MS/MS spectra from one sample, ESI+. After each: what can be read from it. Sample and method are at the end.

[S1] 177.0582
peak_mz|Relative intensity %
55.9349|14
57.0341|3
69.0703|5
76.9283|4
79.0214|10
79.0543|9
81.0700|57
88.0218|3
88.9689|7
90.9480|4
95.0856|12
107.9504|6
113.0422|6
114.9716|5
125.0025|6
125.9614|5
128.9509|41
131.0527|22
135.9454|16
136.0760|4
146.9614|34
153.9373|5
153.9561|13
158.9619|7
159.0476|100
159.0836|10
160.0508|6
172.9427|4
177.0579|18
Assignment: C7H13O3S+; most likely C7H12O3S as [M+H]+. No structure assigned. Observed at 0.7 min.
Peak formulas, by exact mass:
- 177.0579 = C7H13O3S+ (precursor)
- 159.0476 = C7H11O2S+ loss of H2O
- 131.0527 = C6H11OS+ loss of CH2O2
- 113.0422 = C6H9S+ loss of CH2O2 + H2O
- 95.0856 = C7H11+ loss of H2O3S
- 88.9689 = C2HO2S+ loss of C5H12O
- 81.0700 = C6H9+ loss of CH4O3S
- 79.0543 = C6H7+ loss of CH6O3S
- 79.0214 = C2H7OS+ loss of C5H6O2
- 69.0703 = C5H9+

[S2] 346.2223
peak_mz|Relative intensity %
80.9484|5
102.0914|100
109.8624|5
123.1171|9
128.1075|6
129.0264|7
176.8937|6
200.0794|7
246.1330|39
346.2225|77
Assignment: Tentative composition C17H32NO6+. Observed at 0.8 min.
Peak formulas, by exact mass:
- 346.2225 = C17H32NO6+ (precursor)
- 246.1330 = C11H20NO5+
- 128.1075 = C7H14NO+
- 123.1171 = C9H15+
- 102.0914 = C5H12NO+

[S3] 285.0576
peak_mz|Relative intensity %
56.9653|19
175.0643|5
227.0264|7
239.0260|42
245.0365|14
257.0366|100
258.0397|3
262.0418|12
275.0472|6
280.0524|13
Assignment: Reads as metal adduct ion. Observed at 0.7 min.

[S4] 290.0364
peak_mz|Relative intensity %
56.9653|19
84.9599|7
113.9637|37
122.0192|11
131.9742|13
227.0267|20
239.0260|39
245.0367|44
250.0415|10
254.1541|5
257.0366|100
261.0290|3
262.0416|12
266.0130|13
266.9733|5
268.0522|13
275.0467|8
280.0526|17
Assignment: Reads as metal adduct ion. Observed at 0.7 min.

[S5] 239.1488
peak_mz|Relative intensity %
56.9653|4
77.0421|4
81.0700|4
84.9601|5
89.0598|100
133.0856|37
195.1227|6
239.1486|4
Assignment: Likely pentaethylene glycol, OCCOCCOCCOCCOCCO or a close isomer (C10H22O6, [M+H]+). Class: Organooxygen compounds. Observed at 0.8 min.
Peak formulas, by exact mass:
- 239.1486 = C10H23O6+ (precursor)
- 195.1227 = C8H19O5+ loss of C2H4O
- 133.0856 = C6H13O3+
- 89.0598 = C4H9O2+
Ranked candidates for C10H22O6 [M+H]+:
- pentaethylene glycol, OCCOCCOCCOCCOCCO 0.42
- something else 0.58

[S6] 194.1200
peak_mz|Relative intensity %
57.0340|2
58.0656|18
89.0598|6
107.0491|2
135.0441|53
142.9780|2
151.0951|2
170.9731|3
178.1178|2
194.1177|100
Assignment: C11H16NO2+; most likely C11H15NO2 as [M+H]+. No structure assigned. Observed at 0.6 min.
Peak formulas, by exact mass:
- 194.1177 = C11H16NO2+ (precursor)
- 135.0441 = C8H7O2+ loss of C3H9N
- 58.0656 = C3H8N+
- 57.0340 = C3H5O+
Ranked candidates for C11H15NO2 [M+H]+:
- Butyl 4-aminobenzoate, CCCCOC(=O)c1ccc(N)cc1 0.20
- pentyl pyridine-4-carboxylate, CCCCCOC(=O)c1ccncc1 0.04
- something else 0.76

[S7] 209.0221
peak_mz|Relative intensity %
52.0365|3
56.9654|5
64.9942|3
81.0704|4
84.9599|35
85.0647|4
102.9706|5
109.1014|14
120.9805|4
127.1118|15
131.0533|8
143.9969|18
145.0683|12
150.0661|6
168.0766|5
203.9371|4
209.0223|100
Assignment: Unassigned. Observed at 0.8 min.

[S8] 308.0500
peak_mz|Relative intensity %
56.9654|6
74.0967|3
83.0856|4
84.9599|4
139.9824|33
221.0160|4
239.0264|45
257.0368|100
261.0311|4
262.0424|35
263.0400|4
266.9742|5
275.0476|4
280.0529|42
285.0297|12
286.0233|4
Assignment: Tentative formulas, best first: C15H12ClFNO3+ (score 0.19, explains 70%). Observed at 0.7 min.

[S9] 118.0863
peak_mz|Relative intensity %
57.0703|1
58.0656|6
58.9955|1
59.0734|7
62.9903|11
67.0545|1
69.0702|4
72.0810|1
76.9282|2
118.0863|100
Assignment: Ion formula C5H12NO2+; adduct and structure open. Observed at 0.6 min.

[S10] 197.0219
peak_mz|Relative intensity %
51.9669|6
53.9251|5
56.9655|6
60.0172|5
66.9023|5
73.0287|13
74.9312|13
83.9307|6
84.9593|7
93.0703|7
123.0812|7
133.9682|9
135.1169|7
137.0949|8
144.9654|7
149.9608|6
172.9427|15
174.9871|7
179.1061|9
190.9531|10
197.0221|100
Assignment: Reads as inorganic or metal-containing ion. This scan alone may not settle the call. Observed at 0.7 min.

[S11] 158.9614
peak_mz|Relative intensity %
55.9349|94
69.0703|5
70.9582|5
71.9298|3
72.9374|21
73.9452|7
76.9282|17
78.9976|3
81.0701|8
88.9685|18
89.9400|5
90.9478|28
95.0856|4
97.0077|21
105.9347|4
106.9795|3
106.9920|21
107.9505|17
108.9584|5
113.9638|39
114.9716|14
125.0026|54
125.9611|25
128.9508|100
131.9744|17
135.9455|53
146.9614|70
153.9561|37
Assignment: Reads as inorganic or metal-containing ion. Observed at 0.6 min.

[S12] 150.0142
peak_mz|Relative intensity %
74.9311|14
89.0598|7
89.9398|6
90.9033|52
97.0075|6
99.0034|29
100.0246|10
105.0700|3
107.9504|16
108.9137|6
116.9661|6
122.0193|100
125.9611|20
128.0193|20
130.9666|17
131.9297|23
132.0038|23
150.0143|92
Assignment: Losses from the precursor: H2O to 132.0038, CO to 122.0193. Observed at 0.8 min.

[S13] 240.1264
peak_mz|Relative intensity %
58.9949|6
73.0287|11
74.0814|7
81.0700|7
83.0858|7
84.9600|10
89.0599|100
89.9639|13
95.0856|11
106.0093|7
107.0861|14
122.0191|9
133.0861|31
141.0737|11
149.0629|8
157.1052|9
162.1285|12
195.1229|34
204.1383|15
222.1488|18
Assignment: By mass alone: 162.1285 C11H16N+, 107.0861 C8H11+, 95.0856 C7H11+, 89.0599 C4H9O2+, 83.0858 C6H11+, 81.0700 C6H9+. Commonly read as 89.0599 (polyethylene glycol unit), though other structures fit. Observed at 0.6 min.

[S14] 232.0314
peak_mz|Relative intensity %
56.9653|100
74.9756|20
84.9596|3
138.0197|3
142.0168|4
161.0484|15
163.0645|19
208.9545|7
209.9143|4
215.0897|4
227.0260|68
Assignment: Likely calcium adduct ion: CaC7H14NO3S+. Observed at 0.6 min.

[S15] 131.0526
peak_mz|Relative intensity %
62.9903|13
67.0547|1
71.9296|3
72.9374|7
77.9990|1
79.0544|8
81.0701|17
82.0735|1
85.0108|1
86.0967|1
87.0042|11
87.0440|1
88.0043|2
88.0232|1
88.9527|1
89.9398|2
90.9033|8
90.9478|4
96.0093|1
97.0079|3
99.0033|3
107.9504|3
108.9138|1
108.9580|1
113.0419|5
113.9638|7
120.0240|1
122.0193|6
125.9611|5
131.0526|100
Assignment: C6H11OS+; most likely C6H10OS as [M+H]+. No structure assigned. Observed at 0.7 min.

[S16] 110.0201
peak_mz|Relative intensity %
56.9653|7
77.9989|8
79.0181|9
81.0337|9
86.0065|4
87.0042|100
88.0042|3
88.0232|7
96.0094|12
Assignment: Likely magnesium adduct ion: MgC2H4N3O+. This scan alone may not settle the call. Observed at 0.7 min.

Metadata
Source given for the study: environmental samples
MS platform: Q Exactive
Preparation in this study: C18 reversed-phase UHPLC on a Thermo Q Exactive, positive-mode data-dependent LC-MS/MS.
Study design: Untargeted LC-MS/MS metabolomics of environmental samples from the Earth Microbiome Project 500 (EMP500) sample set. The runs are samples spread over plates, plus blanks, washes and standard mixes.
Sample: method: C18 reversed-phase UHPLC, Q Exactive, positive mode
Dataset: EMP 500 Metabolomics
